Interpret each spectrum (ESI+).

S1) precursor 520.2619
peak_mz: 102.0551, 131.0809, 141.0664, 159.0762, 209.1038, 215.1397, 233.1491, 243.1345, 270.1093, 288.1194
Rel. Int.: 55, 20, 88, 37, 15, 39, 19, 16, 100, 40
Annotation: Likely formula C21H37N5O10 ([M+H]+, ion C21H38N5O10+). Elutes at 1.1 min.
Peaks: 102.0551 C4H8NO2+ | 141.0664 C6H9N2O2+ | 215.1397 C10H19N2O3+ | 243.1345 C11H19N2O4+ | 270.1093 C11H16N3O5+ | 288.1194 C11H18N3O6+

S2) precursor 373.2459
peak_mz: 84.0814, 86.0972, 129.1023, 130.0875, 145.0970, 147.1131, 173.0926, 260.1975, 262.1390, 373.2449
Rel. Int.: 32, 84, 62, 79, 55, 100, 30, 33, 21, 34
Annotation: Tentative composition C17H33N4O5+. Elutes at 1.0 min.
Peaks: 84.0814 C5H10N+ | 86.0972 C5H12N+ | 130.0875 C6H12NO2+ | 145.0970 C6H13N2O2+ | 173.0926 C7H13N2O3+ | 260.1975 C12H26N3O3+ | 373.2449 C17H33N4O5+ (precursor)

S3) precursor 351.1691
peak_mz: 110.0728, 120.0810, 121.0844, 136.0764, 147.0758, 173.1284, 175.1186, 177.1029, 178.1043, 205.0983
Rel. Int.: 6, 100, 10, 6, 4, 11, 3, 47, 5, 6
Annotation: Likely formula C16H22N4O5 ([M+H]+, ion C16H23N4O5+). Elutes at 1.0 min.
Ranked candidates for C16H22N4O5 [M+H]+: CC(NC(=O)C(Cc1ccccc1)NC(=O)CN)C(=O)NCC(=O)O (in silico), p=0.09 | Gly-Phe-Gln, NCC(=O)NC(Cc1ccccc1)C(=O)NC(CCC(N)=O)C(=O)O, p=0.08 | not listed, p=0.83
Peaks: 110.0728 C5H8N3+ | 173.1284 C8H17N2O2+ | 177.1029 C10H13N2O+ | 205.0983 C11H13N2O2+

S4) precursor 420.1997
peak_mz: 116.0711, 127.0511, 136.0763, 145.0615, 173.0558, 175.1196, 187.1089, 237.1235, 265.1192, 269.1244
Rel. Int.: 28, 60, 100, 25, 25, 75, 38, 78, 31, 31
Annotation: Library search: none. No formula scored well. Low-mass fragments fit 173.0558 C6H9N2O4+, 116.0711 C5H10NO2+. Elutes at 1.0 min.

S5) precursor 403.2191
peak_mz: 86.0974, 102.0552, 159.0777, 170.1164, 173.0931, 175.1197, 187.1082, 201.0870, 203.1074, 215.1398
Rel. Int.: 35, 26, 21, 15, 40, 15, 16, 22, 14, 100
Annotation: Likely formula C17H30N4O7 ([M+H]+, ion C17H31N4O7+). Likely class: Polypeptides. This scan alone may not settle the call. Elutes at 1.1 min.
Peaks: 86.0974 C5H12N+ | 102.0552 C4H8NO2+ | 159.0777 C6H11N2O3+ | 173.0931 C7H13N2O3+ | 187.1082 C8H15N2O3+ | 201.0870 C8H13N2O4+ | 203.1074 C13H15O2+ | 215.1398 C10H19N2O3+

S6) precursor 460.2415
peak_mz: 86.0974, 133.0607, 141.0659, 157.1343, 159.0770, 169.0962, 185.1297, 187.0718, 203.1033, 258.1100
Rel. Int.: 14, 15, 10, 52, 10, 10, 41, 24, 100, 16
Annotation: Likely formula C19H33N5O8 ([M+H]+, ion C19H34N5O8+). This scan alone may not settle the call. Elutes at 1.3 min.
Peaks: 86.0974 C5H12N+ | 133.0607 C4H9N2O3+ | 141.0659 C6H9N2O2+ | 157.1343 C8H17N2O+ | 159.0770 C6H11N2O3+ | 185.1297 C9H17N2O2+ | 187.0718 C7H11N2O4+ | 203.1033 C8H15N2O4+ | 258.1100 C10H16N3O5+

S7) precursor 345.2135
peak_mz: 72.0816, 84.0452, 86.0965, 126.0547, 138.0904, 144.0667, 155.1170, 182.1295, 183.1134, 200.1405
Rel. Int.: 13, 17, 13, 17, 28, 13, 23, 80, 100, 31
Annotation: Tentatively Gln-Val-Val, CC(C)C(NC(=O)C(NC(=O)C(N)CCC(N)=O)C(C)C)C(=O)O or a related isomer (C15H28N4O5, [M+H]+). Elutes at 0.9 min.
Ranked candidates for C15H28N4O5 [M+H]+: Gln-Val-Val, CC(C)C(NC(=O)C(NC(=O)C(N)CCC(N)=O)C(C)C)C(=O)O, p=0.39 | not listed, p=0.61
Peaks: 72.0816 C4H10N+ | 84.0452 C4H6NO+ | 86.0965 C5H12N+ | 144.0667 C6H10NO3+ | 182.1295 C9H16N3O+ | 183.1134 C9H15N2O2+ | 200.1405 C9H18N3O2+

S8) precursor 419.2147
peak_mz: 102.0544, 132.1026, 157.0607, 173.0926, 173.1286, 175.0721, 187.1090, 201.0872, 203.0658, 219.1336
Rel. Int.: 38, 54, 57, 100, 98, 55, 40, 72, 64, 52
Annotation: Likely formula C17H30N4O8 ([M+H]+, ion C17H31N4O8+). This scan alone may not settle the call. Elutes at 1.2 min.
Peaks: 132.1026 C6H14NO2+ | 157.0607 C6H9N2O3+ | 173.0926 C7H13N2O3+ | 173.1286 C8H17N2O2+ | 175.0721 C6H11N2O4+ | 187.1090 C8H15N2O3+ | 201.0872 C8H13N2O4+

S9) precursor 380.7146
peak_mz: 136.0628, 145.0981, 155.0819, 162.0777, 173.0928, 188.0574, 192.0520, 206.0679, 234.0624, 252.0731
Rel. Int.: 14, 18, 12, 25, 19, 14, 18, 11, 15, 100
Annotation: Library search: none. No formula scored well. Elutes at 0.7 min.

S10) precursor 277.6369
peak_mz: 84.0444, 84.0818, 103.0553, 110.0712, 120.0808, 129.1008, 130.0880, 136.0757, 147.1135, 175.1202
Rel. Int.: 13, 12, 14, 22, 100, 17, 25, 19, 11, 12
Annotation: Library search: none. No formula scored well. Elutes at 0.9 min.

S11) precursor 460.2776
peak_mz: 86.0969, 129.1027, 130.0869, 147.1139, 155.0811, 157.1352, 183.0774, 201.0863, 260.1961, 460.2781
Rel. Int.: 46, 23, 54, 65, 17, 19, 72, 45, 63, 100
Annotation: Likely formula C20H37N5O7 ([M+H]+, ion C20H38N5O7+). Elutes at 1.1 min.
Peaks: 86.0969 C5H12N+ | 130.0869 C6H12NO2+ | 157.1352 C8H17N2O+ | 183.0774 C8H11N2O3+ | 460.2781 C20H38N5O7+ (precursor)

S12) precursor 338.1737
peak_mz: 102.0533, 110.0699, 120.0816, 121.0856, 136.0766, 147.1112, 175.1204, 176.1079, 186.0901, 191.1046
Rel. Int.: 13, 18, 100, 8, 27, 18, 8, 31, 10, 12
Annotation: Tentatively Phe-Thr-Ala, CC(NC(=O)C(NC(=O)C(N)Cc1ccccc1)C(C)O)C(=O)O or a related isomer (C16H23N3O5, [M+H]+). Elutes at 1.5 min.
Ranked candidates for C16H23N3O5 [M+H]+: Phe-Thr-Ala, CC(NC(=O)C(NC(=O)C(N)Cc1ccccc1)C(C)O)C(=O)O, p=0.36 | not listed, p=0.64
Peaks: 176.1079 C11H14NO+ | 191.1046 C7H15N2O4+

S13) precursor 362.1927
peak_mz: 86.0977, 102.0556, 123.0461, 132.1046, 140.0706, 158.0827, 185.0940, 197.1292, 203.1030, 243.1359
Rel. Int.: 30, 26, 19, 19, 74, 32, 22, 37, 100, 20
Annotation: Likely formula C15H27N3O7 ([M+H]+, ion C15H28N3O7+). Elutes at 1.2 min.
Ranked candidates for C15H27N3O7 [M+H]+: Thr-Glu-Leu, CC(C)CC(NC(=O)C(CCC(=O)O)NC(=O)C(N)C(C)O)C(=O)O, p=0.16 | Thr-Glu-Ile, CCC(C)C(NC(=O)C(CCC(=O)O)NC(=O)C(N)C(C)O)C(=O)O, p=0.14 | not listed, p=0.70
Peaks: 86.0977 C5H12N+ | 102.0556 C4H8NO2+ | 123.0461 C7H7O2+ | 140.0706 C7H10NO2+ | 158.0827 C7H12NO3+ | 185.0940 C8H13N2O3+ | 197.1292 C10H17N2O2+ | 203.1030 C8H15N2O4+ | 243.1359 C11H19N2O4+

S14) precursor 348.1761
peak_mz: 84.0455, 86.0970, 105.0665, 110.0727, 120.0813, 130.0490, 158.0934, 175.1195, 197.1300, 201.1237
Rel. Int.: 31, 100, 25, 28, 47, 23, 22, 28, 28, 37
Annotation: Likely formula C14H25N3O7 ([M+H]+, ion C14H26N3O7+). This scan alone may not settle the call. Elutes at 0.7 min.
Ranked candidates for C14H25N3O7 [M+H]+: Thr-Glu-Val, CC(C)C(NC(=O)C(CCC(=O)O)NC(=O)C(N)C(C)O)C(=O)O, p=0.33 | Val-Glu-Thr, CC(C)C(N)C(=O)NC(CCC(=O)O)C(=O)NC(C(=O)O)C(C)O, p=0.03 | not listed, p=0.64
Peaks: 84.0455 C4H6NO+ | 86.0970 C5H12N+ | 105.0665 C3H9N2O2+ | 110.0727 C5H8N3+ | 158.0934 C6H12N3O2+ | 197.1300 C10H17N2O2+ | 201.1237 C9H17N2O3+

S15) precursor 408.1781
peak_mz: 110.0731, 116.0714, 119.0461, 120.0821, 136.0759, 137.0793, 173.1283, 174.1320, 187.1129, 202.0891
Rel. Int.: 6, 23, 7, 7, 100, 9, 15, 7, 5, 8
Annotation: Tentatively Tyr-Glu-Pro, NC(Cc1ccc(O)cc1)C(=O)NC(CCC(=O)O)C(=O)N1CCCC1C(=O)O or a related isomer (C19H25N3O7, [M+H]+). Likely class: Carboxylic acids and derivatives. Elutes at 1.6 min.
Ranked candidates for C19H25N3O7 [M+H]+: NC(CCC(=O)NC(Cc1ccc(O)cc1)C(=O)N1CCCC1C(=O)O)C(=O)O (in silico), p=0.13 | Tyr-Glu-Pro, NC(Cc1ccc(O)cc1)C(=O)NC(CCC(=O)O)C(=O)N1CCCC1C(=O)O, p=0.04 | not listed, p=0.83
Peaks: 116.0714 C5H10NO2+ | 119.0461 C3H7N2O3+ | 173.1283 C8H17N2O2+ | 187.1129 C13H15O+ | 202.0891 C12H12NO2+

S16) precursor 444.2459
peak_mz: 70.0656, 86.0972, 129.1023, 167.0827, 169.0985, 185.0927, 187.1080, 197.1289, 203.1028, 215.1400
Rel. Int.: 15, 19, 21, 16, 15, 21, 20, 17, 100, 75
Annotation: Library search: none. No formula scored well. Low-mass fragments fit 86.0972 C5H12N+, 70.0656 C4H8N+. Elutes at 0.9 min.

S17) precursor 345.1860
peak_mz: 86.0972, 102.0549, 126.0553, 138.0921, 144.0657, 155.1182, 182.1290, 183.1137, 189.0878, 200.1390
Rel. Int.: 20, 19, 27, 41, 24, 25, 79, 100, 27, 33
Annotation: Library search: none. No formula scored well. Low-mass fragments fit 102.0549 C4H8NO2+, 86.0972 C5H12N+. Elutes at 0.9 min.

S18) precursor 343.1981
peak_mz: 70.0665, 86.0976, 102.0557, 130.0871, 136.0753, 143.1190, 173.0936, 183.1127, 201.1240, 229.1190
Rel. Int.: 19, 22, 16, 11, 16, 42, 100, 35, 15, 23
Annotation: Likely formula C15H26N4O5 ([M+H]+, ion C15H27N4O5+). This scan alone may not settle the call. Elutes at 1.6 min.
Peaks: 70.0665 C4H8N+ | 86.0976 C5H12N+ | 102.0557 C4H8NO2+ | 130.0871 C6H12NO2+ | 143.1190 C7H15N2O+ | 173.0936 C7H13N2O3+ | 183.1127 C9H15N2O2+ | 201.1240 C9H17N2O3+ | 229.1190 C10H17N2O4+

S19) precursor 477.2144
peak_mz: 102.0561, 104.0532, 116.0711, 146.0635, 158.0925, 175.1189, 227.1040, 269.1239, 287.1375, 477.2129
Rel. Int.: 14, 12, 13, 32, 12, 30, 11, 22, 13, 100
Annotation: Tentative composition C18H33N6O7S+. Elutes at 0.9 min.
Ranked candidates for C18H32N6O7S [M+H]+: CSCCC(NC(C)=O)C(=O)NC(CCC(=O)O)C(=O)NC(CCCNC(=N)N)C(=O)O (in silico), p=0.12 | not listed, p=0.88
Peaks: 102.0561 C4H8NO2+ | 104.0532 C4H10NS+ | 116.0711 C5H10NO2+ | 146.0635 C6H12NOS+ | 158.0925 C6H12N3O2+ | 287.1375 C11H19N4O5+ | 477.2129 C18H33N6O7S+ (precursor)

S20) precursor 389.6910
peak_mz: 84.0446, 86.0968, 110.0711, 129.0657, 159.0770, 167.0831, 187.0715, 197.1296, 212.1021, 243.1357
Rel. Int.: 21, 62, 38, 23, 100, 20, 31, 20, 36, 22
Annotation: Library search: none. No formula scored well. Low-mass fragments fit 86.0968 C5H12N+, 84.0446 C4H6NO+. Elutes at 0.9 min.

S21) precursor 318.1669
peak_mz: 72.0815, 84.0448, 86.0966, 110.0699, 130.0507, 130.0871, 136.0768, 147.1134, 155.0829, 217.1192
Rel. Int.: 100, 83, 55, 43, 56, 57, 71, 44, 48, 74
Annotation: Tentative composition C13H24N3O6+. Elutes at 0.5 min.
Ranked candidates for C13H23N3O6 [M+H]+: Ala-Glu-Val, CC(N)C(=O)NC(CCC(=O)O)C(=O)NC(C(=O)O)C(C)C, p=0.13 | Glu-Ala-Val, CC(NC(=O)C(N)CCC(=O)O)C(=O)NC(C(=O)O)C(C)C, p=0.05 | Val-Glu-Ala, CC(NC(=O)C(CCC(=O)O)NC(=O)C(N)C(C)C)C(=O)O, p=0.05 | not listed, p=0.77
Peaks: 72.0815 C4H10N+ | 84.0448 C4H6NO+ | 86.0966 C5H12N+ | 130.0507 C5H8NO3+ | 130.0871 C6H12NO2+ | 155.0829 C7H11N2O2+ | 217.1192 C9H17N2O4+

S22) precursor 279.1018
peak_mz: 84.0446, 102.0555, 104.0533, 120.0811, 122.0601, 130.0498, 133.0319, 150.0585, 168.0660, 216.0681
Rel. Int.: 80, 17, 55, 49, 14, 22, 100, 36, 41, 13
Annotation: [M+H]+ of C10H18N2O5S, probably gamma-Glutamylmethionine, CSCCC(NC(=O)CCC(N)C(=O)O)C(=O)O. Elutes at 0.5 min.
Ranked candidates for C10H18N2O5S [M+H]+: gamma-Glutamylmethionine, CSCCC(NC(=O)CCC(N)C(=O)O)C(=O)O, p=0.78 | not listed, p=0.22
Peaks: 84.0446 C4H6NO+ | 102.0555 C4H8NO2+ | 104.0533 C4H10NS+ | 122.0601 C7H8NO+ | 130.0498 C5H8NO3+ | 133.0319 C5H9O2S+ | 150.0585 C5H12NO2S+ | 168.0660 C8H10NO3+

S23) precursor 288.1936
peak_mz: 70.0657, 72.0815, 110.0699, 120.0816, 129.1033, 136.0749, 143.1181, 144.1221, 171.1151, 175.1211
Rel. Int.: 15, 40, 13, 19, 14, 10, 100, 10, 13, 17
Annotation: Tentative composition C13H26N3O4+. Elutes at 1.1 min.
Peaks: 70.0657 C4H8N+ | 72.0815 C4H10N+ | 143.1181 C7H15N2O+ | 171.1151 C8H15N2O2+

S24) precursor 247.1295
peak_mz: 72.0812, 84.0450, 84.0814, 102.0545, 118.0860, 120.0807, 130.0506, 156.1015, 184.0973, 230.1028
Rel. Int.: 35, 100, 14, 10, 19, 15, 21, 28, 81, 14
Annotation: Tentatively gamma-glutamylvaline, CC(C)C(NC(=O)CCC(N)C(=O)O)C(=O)O (C10H18N2O5, [M+H]+). Elutes at 0.5 min.
Ranked candidates for C10H18N2O5 [M+H]+: gamma-glutamylvaline, CC(C)C(NC(=O)CCC(N)C(=O)O)C(=O)O, p=0.53 | 2-amino-5-[[(1S)-1-carboxybutyl]amino]-5-oxopentanoic acid, CCCC(NC(=O)CCC(N)C(=O)O)C(=O)O, p=0.04 | H-glu-val-oh, CC(C)C(NC(=O)C(N)CCC(=O)O)C(=O)O, p=0.03 | not listed, p=0.40
Peaks: 72.0812 C4H10N+ | 84.0450 C4H6NO+ | 84.0814 C5H10N+ | 102.0545 C4H8NO2+ | 118.0860 C5H12NO2+ | 130.0506 C5H8NO3+ | 184.0973 C9H14NO3+ (loss of CH5NO2) | 230.1028 C10H16NO5+ (loss of NH3)

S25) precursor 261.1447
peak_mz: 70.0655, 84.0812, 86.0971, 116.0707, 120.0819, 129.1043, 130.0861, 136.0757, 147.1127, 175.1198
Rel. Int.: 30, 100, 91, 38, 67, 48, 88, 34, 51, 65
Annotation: Ion formula C11H21N2O5+; adduct and structure open. Likely class: Carboxylic acids and derivatives. This scan alone may not settle the call. Elutes at 0.4 min.
Peaks: 70.0655 C4H8N+ | 84.0812 C5H10N+ | 86.0971 C5H12N+ | 116.0707 C5H10NO2+ | 130.0861 C6H12NO2+

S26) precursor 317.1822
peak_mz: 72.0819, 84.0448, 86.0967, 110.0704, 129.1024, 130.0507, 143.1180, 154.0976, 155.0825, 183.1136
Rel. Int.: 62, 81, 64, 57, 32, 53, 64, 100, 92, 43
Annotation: Tentatively Gln-Ala-Val, CC(NC(=O)C(N)CCC(N)=O)C(=O)NC(C(=O)O)C(C)C or a related isomer (C13H24N4O5, [M+H]+). Elutes at 0.4 min.
Ranked candidates for C13H24N4O5 [M+H]+: Gln-Ala-Val, CC(NC(=O)C(N)CCC(N)=O)C(=O)NC(C(=O)O)C(C)C, p=0.56 | not listed, p=0.44
Peaks: 72.0819 C4H10N+ | 84.0448 C4H6NO+ | 86.0967 C5H12N+ | 130.0507 C5H8NO3+ | 143.1180 C7H15N2O+ | 154.0976 C7H12N3O+ | 155.0825 C7H11N2O2+ | 183.1136 C9H15N2O2+

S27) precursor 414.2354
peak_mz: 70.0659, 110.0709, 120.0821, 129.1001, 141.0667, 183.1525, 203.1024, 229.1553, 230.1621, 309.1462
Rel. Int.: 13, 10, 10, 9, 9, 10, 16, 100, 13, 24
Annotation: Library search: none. No formula scored well. Low-mass fragments fit 70.0659 C4H8N+. Elutes at 1.7 min.

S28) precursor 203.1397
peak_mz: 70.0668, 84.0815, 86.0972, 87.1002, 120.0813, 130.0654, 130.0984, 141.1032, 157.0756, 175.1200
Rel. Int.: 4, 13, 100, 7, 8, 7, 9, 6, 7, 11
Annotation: Likely formula C9H18N2O3 ([M+H]+, ion C9H19N2O3+). Elutes at 0.4 min.
Peaks: 84.0815 C5H10N+ | 86.0972 C5H12N+ | 141.1032 C7H13N2O+ (loss of C2H6O2)

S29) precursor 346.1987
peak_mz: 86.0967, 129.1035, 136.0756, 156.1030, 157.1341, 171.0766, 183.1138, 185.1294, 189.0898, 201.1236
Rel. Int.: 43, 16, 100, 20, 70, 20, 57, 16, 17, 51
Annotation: Likely formula C15H27N3O6 ([M+H]+, ion C15H28N3O6+). This scan alone may not settle the call. Elutes at 1.1 min.
Ranked candidates for C15H27N3O6 [M+H]+: Glu-Val-Val, CC(C)C(NC(=O)C(NC(=O)C(N)CCC(=O)O)C(C)C)C(=O)O, p=0.26 | Val-Glu-Val, CC(C)C(N)C(=O)NC(CCC(=O)O)C(=O)NC(C(=O)O)C(C)C, p=0.03 | not listed, p=0.71
Peaks: 86.0967 C5H12N+ | 156.1030 C8H14NO2+ | 157.1341 C8H17N2O+ | 171.0766 C7H11N2O3+ | 183.1138 C9H15N2O2+ | 185.1294 C9H17N2O2+ | 189.0898 C7H13N2O4+ | 201.1236 C9H17N2O3+

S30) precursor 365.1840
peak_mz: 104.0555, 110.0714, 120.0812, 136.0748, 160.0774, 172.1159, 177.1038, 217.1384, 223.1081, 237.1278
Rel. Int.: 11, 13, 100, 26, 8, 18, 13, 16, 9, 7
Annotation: Tentative composition C17H25N4O5+. Elutes at 1.6 min.
Peaks: 110.0714 C5H8N3+ | 160.0774 C10H10NO+ | 177.1038 C10H13N2O+ | 223.1081 C11H15N2O3+

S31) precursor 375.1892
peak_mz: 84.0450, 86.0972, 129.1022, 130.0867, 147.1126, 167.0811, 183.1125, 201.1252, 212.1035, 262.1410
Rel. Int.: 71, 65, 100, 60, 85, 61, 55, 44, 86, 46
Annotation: Likely formula C15H26N4O7 ([M+H]+, ion C15H27N4O7+). This scan alone may not settle the call. Elutes at 0.5 min.
Ranked candidates for C15H26N4O7 [M+H]+: Gln-Glu-Val, CC(C)C(NC(=O)C(CCC(=O)O)NC(=O)C(N)CCC(N)=O)C(=O)O, p=0.12 | Glu-Gln-Val, CC(C)C(NC(=O)C(CCC(N)=O)NC(=O)C(N)CCC(=O)O)C(=O)O, p=0.07 | not listed, p=0.81
Peaks: 84.0450 C4H6NO+ | 86.0972 C5H12N+ | 130.0867 C6H12NO2+ | 183.1125 C9H15N2O2+ | 201.1252 C9H17N2O3+ | 212.1035 C9H14N3O3+ | 262.1410 C10H20N3O5+

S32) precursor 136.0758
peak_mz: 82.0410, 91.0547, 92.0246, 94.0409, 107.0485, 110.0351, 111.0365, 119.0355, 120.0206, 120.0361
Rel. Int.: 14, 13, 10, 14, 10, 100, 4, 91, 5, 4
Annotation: Tentative composition C8H10NO+. This scan alone may not settle the call. Elutes at 0.3 min.

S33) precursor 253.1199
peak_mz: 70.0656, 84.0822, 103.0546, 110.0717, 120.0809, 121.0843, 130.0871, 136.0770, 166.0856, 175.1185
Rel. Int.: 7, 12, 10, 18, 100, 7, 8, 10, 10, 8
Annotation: Tentatively Ser-phe, NC(CO)C(=O)NC(Cc1ccccc1)C(=O)O or a related isomer (C12H16N2O4, [M+H]+). Likely class: Carboxylic acids and derivatives. Elutes at 0.9 min.
Ranked candidates for C12H16N2O4 [M+H]+: Ser-phe, NC(CO)C(=O)NC(Cc1ccccc1)C(=O)O, p=0.63 | not listed, p=0.37
Peaks: 70.0656 C4H8N+ | 84.0822 C5H10N+ | 103.0546 C8H7+ | 130.0871 C6H12NO2+

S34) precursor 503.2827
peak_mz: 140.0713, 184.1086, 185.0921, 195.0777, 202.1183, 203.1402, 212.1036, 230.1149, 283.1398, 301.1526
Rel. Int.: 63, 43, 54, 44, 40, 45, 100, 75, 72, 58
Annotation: Likely formula C21H38N6O8 ([M+H]+, ion C21H39N6O8+). Elutes at 1.3 min.
Ranked candidates for C21H38N6O8 [M+H]+: CC(C)CC(NC(=O)C(C)NC(=O)C(NC(=O)C(N)CCC(N)=O)C(C)O)C(=O)NC(C)C(=O)O (in silico), p=0.13 | not listed, p=0.87
Peaks: 140.0713 C7H10NO2+ | 184.1086 C8H14N3O2+ | 195.0777 C9H11N2O3+ | 203.1402 C9H19N2O3+ | 212.1036 C9H14N3O3+ | 230.1149 C9H16N3O4+ | 301.1526 C12H21N4O5+

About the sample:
Organism: Mus musculus
Acquired on: impact
Sample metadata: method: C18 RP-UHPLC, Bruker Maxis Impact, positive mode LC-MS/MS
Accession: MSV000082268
